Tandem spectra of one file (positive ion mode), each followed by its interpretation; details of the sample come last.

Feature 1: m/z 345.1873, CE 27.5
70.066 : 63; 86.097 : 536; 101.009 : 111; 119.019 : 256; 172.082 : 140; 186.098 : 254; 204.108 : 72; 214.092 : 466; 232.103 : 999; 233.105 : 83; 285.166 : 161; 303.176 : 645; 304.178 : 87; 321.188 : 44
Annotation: Losses from the precursor: C2H2O to 303.176, C2H4O2 to 285.166. Small ions: 86.097 C5H12N+. Commonly read as 86.097 (leucine or isoleucine immonium), though other structures fit. Formula: undetermined. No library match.

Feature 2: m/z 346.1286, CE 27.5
65.039 : 43 C5H5+; 153.055 : 46 C8H9O3+; 171.065 : 44 C8H11O4+; 181.049 : 999 C9H9O4+; 182.053 : 44
Annotation: Ion formula probably C18H20NO6+. Estimated probability 0.75.

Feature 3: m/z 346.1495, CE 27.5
55.019 : 194 C3H3O+; 85.029 : 129 C4H5O2+; 107.050 : 568 C7H7O+; 121.065 : 882 C8H9O+; 149.060 : 999 C9H9O2+; 167.070 : 871 C9H11O3+
Annotation: [M+NH4]+ of C15H20O8; a weak lead is Dihydromelilotoside, O=C(O)CCc1ccccc1OC1OC(CO)C(O)C(O)C1O or something close to it. Estimated probability 0.58.
Ranked candidates for C15H20O8 [M+NH4]+: Dihydromelilotoside, O=C(O)CCc1ccccc1OC1OC(CO)C(O)C(O)C1O 0.15; something else 0.85

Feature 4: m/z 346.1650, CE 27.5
69.034 : 25 C4H5O+; 79.055 : 12 C6H7+; 91.054 : 12 C7H7+; 94.066 : 12 C6H8N+; 96.081 : 73 C6H10N+; 120.081 : 42 C8H10N+; 134.097 : 22 C9H12N+; 148.076 : 15 C9H10NO+; 155.034 : 21 C7H7O4+; 162.091 : 169 C10H12NO+; 218.118 : 34 C13H16NO2+; 273.111 : 17; 275.128 : 45 C16H19O4+ loss of C3H5NO; 346.165 : 999 precursor
Annotation: Ion C19H24NO5+, likely [M+H]+ of C19H23NO5; structure open. Estimated probability 0.84.
Ranked candidates for C19H23NO5 [M+H]+: methylstemofoline, COC1=C(C)C(=O)OC1=C1OC23OC4CC(C2C1C)N1CCC3C41C 0.20; COC1=C(C)C(=O)OC1=C1OC23C=CCN4CCCC(O2)C4C3C1C (in silico) 0.07; something else 0.73

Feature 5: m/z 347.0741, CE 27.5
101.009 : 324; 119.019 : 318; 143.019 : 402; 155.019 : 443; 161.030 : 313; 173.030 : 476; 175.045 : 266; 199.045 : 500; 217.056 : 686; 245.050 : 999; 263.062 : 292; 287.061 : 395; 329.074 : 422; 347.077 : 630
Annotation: Formula candidates: C10H20O11P+ 0.11. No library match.

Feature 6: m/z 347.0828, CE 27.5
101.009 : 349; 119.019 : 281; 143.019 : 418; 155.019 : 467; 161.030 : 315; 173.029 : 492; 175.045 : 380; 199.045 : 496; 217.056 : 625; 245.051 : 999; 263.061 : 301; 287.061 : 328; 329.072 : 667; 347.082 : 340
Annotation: Losses from the precursor: H2O to 329.072, C2H4O2 to 287.061. Formula: undetermined. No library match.

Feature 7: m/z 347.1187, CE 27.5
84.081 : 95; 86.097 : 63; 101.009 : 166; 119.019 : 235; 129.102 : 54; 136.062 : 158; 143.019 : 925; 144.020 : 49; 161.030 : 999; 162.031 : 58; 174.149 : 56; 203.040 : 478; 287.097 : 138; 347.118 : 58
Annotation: Losses from the precursor: C2H4O2 to 287.097. Small ions: 136.062 C5H6N5+, 129.102 C6H13N2O+, 84.081 C5H10N+. Commonly read as 136.062 (protonated adenine), though other structures fit. Formula: undetermined. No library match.

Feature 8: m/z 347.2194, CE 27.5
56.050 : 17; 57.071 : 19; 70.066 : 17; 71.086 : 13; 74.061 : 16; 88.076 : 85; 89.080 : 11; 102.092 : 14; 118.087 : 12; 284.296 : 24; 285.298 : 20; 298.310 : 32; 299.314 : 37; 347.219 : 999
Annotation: Small ions: 118.087 C5H12NO2+, 88.076 C4H10NO+. Formula: undetermined. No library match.

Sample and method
Species named by the depositors: Stemona japonica
Acquired on: Q Exactive
Dataset: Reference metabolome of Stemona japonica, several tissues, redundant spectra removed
